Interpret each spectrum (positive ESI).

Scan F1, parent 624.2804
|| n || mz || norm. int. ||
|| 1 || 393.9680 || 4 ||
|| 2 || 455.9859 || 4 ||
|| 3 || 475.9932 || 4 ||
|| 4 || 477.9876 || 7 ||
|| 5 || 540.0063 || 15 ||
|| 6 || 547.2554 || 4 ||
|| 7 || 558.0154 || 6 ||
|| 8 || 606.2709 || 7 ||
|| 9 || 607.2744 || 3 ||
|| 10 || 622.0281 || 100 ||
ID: Best ion formula, uncertain: C35H38N5O6+. Another ion of the same compound would help confirm this. Some main peaks are unassigned, so the spectrum may be mixed. Eluted at 7.0 min.

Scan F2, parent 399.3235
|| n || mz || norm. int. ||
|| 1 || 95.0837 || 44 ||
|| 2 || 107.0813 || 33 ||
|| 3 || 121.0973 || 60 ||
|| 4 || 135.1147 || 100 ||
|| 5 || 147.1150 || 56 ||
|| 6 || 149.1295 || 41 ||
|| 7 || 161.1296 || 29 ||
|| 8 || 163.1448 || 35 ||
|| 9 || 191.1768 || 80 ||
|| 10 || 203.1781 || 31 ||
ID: Best ion formula, uncertain: C27H43O2+. This scan alone may not settle the call. Some main peaks are unassigned, so the spectrum may be mixed. Eluted at 6.8 min.

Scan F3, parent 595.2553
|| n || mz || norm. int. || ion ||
|| 1 || 503.2421 || 7 ||  ||
|| 2 || 507.2079 || 5 ||  ||
|| 3 || 507.2404 || 7 || C31H31N4O3+ ||
|| 4 || 521.2573 || 5 ||  ||
|| 5 || 535.2324 || 43 || C32H31N4O4+ ||
|| 6 || 536.2395 || 17 || C32H32N4O4+• ||
|| 7 || 553.2789 || 36 ||  ||
|| 8 || 554.2834 || 9 ||  ||
|| 9 || 567.2597 || 10 || C33H35N4O5+ ||
|| 10 || 595.2549 || 100 || C34H35N4O6+ (precursor) ||
ID: Likely formula C34H34N4O6 ([M+H]+, ion C34H35N4O6+). Estimated probability 0.80. Eluted at 7.0 min.

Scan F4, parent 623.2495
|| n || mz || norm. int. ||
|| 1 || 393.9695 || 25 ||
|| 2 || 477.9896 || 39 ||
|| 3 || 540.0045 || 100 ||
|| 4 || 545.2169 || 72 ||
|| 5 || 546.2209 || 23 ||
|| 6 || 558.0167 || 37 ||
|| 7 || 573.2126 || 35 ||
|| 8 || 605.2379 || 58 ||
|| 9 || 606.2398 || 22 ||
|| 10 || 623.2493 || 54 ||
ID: Likely formula C35H34N4O7 ([M+H]+, ion C35H35N4O7+). Eluted at 6.8 min.

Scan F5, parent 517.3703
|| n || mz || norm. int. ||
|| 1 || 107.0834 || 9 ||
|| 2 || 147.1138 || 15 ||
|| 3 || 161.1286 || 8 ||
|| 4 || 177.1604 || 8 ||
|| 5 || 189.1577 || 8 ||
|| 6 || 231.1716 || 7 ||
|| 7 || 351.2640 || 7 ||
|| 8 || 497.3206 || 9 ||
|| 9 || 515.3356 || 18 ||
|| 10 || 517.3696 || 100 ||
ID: Fragments with one fitting formula: 161.1286 C7H17N2O2+. Eluted at 6.8 min.

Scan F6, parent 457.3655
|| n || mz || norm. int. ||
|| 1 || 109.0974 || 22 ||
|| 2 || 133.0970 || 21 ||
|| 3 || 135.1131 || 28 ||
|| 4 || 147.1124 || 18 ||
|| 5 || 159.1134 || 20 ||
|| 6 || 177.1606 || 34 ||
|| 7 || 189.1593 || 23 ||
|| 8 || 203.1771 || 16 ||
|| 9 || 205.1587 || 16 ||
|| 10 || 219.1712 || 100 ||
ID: Composition C30H49O3+; not identified further. This scan alone may not settle the call. Some main peaks are unassigned, so the spectrum may be mixed. Eluted at 6.9 min.

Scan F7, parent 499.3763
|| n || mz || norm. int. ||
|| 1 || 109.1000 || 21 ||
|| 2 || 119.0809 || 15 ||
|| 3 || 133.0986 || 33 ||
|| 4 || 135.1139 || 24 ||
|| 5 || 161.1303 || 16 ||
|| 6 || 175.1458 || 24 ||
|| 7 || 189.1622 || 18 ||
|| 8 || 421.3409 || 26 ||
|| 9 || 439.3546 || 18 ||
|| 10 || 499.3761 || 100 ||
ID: Composition C32H51O4+; not identified further. Some main peaks are unassigned, so the spectrum may be mixed. Eluted at 7.0 min.

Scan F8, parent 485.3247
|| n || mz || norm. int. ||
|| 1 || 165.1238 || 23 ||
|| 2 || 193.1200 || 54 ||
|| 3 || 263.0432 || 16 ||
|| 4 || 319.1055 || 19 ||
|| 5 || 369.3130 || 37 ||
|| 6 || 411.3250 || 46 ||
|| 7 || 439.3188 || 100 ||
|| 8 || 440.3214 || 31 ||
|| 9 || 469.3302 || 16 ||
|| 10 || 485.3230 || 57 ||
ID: Composition C30H45O5+; not identified further. This scan alone may not settle the call. Eluted at 6.9 min.

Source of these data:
Organism: Atta texana
Acquired on: maXis
Method: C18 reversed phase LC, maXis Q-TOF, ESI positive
Extract: dichloromethane-methanol (2:1)
Material: fungus garden
Setting: fungus garden layer C
Title: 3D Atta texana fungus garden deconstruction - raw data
